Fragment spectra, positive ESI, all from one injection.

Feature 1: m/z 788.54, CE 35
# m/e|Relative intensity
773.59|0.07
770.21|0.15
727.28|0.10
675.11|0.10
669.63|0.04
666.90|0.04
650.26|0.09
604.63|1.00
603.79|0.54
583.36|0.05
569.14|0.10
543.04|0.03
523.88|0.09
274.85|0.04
Best ion formula, uncertain: C42H79NO10P+. A better scan would help confirm this. Eluted at 69.6 min.

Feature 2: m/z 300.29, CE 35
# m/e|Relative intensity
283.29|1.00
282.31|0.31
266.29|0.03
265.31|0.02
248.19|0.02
Best ion formula, uncertain: C18H38NO2+. A better scan would help confirm this. Eluted at 69.0 min.

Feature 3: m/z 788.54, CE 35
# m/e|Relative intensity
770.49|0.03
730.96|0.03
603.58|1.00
Best ion formula, uncertain: C42H79NO10P+. A better scan would help confirm this. Eluted at 70.0 min.

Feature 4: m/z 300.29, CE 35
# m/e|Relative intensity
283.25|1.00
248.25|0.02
Best ion formula, uncertain: C18H38NO2+. Eluted at 68.9 min.

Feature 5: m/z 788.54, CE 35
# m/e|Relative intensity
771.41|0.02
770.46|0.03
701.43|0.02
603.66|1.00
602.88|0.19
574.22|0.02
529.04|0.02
Best ion formula, uncertain: C42H79NO10P+. A better scan would help confirm this. Eluted at 70.4 min.

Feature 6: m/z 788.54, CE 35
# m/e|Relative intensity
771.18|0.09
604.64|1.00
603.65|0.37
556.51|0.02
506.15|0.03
Best ion formula, uncertain: C42H79NO10P+. A better scan would help confirm this. Eluted at 69.6 min.

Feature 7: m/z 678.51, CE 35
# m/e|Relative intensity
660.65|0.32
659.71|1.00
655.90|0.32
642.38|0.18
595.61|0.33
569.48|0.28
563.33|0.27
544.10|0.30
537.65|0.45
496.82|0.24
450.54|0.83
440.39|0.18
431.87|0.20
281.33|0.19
Best ion formula, uncertain: C36H73NO8P+. Eluted at 69.9 min.

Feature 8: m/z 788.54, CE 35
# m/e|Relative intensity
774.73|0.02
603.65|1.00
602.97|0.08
Best ion formula, uncertain: C42H79NO10P+. A better scan would help confirm this. Eluted at 70.0 min.

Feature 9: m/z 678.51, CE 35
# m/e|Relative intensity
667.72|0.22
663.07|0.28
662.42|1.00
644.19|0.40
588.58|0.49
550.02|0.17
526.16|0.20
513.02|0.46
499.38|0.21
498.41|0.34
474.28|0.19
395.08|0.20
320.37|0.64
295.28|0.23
Best ion formula, uncertain: C36H73NO8P+. Eluted at 69.7 min.

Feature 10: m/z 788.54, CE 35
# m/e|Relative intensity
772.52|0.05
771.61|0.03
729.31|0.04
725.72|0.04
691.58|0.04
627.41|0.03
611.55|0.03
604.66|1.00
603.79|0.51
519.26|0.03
Best ion formula, uncertain: C42H79NO10P+. A better scan would help confirm this. Eluted at 70.0 min.

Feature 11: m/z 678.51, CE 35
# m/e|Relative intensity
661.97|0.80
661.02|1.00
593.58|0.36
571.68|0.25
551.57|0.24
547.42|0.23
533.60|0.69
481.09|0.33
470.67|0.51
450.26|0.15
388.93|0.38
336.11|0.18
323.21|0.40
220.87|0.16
Best ion formula, uncertain: C36H73NO8P+. Eluted at 69.6 min.

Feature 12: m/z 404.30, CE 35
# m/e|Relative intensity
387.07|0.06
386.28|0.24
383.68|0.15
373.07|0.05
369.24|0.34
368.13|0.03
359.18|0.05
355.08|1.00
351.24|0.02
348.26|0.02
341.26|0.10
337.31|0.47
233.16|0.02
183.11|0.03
Best ion formula, uncertain: C21H42NO6+. The call may need more than this one scan. Eluted at 70.1 min.

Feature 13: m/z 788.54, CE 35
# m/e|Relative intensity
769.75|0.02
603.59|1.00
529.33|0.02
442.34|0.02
Ion C42H79NO10P+, likely [M+H]+ of C42H78NO10P; structure open. A better scan would help confirm this. Eluted at 69.6 min.

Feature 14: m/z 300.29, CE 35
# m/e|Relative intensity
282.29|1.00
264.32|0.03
Best ion formula, uncertain: C18H38NO2+. A better scan would help confirm this. Eluted at 68.9 min.

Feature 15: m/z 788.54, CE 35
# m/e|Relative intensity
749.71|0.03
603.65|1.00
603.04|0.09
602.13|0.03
Best ion formula, uncertain: C42H79NO10P+. A better scan would help confirm this. Eluted at 69.6 min.

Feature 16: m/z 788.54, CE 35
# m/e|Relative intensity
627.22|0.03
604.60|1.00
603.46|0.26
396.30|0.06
Ion C42H79NO10P+, likely [M+H]+ of C42H78NO10P; structure open. A better scan would help confirm this. Eluted at 70.0 min.

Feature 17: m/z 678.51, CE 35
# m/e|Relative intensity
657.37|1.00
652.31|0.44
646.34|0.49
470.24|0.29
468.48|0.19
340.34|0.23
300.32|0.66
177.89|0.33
Best ion formula, uncertain: C36H73NO8P+. Eluted at 68.9 min.

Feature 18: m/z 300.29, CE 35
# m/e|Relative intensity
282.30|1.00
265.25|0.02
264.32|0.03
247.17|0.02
Best ion formula, uncertain: C18H38NO2+. Eluted at 68.8 min.

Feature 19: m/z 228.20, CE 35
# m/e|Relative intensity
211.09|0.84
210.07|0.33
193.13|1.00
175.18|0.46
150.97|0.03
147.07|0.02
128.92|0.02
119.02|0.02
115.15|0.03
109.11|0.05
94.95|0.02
Best ion formula, uncertain: C13H26NO2+. A better scan would help confirm this. Eluted at 70.3 min.

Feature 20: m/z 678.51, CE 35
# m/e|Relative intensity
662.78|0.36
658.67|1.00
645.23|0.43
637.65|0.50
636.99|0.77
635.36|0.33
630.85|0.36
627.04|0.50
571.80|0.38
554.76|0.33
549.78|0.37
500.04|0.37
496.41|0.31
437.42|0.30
Best ion formula, uncertain: C36H73NO8P+. Eluted at 70.6 min.

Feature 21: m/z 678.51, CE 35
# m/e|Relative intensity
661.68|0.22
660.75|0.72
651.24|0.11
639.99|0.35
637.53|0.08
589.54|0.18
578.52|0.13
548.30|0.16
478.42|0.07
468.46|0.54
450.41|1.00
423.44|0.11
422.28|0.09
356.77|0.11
Best ion formula, uncertain: C36H73NO8P+. Eluted at 70.4 min.

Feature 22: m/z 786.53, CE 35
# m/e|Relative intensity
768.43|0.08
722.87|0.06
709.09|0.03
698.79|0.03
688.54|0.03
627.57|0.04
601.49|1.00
Best ion formula, uncertain: C42H77NO10P+. A better scan would help confirm this. Eluted at 69.7 min.

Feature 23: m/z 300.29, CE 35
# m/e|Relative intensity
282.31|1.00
Composition C18H38NO2+; not identified further. A better scan would help confirm this. Eluted at 69.7 min.

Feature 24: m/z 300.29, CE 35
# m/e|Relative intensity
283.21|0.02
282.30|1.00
Best ion formula, uncertain: C18H38NO2+. A better scan would help confirm this. Eluted at 70.1 min.

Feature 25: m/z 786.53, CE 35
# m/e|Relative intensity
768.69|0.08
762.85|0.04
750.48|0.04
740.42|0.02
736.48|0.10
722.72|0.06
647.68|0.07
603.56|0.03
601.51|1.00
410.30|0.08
Best ion formula, uncertain: C42H77NO10P+. Eluted at 69.6 min.

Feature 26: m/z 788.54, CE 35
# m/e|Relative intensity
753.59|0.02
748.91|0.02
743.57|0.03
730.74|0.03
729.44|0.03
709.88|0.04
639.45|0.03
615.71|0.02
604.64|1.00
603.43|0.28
Best ion formula, uncertain: C42H79NO10P+. A better scan would help confirm this. Eluted at 69.7 min.

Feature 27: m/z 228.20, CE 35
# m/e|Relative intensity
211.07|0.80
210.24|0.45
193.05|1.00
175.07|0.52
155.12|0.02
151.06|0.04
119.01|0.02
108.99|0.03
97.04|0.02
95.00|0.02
Best ion formula, uncertain: C13H26NO2+. A better scan would help confirm this. Eluted at 70.3 min.

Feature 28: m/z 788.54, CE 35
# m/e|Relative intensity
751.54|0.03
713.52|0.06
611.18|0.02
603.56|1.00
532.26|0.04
Best ion formula, uncertain: C42H79NO10P+. A better scan would help confirm this. Eluted at 70.4 min.

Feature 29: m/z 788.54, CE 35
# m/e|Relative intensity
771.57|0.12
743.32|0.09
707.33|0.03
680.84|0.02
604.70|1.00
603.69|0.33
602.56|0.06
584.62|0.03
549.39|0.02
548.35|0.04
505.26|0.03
Best ion formula, uncertain: C42H79NO10P+. A better scan would help confirm this. Eluted at 70.1 min.

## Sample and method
Listed for the study as a whole: food metagenome, blank sample
MS platform: LTQ-FT (Thermo Fisher Scientific)
Sample: food: Bread; organism: food metagenome
Study: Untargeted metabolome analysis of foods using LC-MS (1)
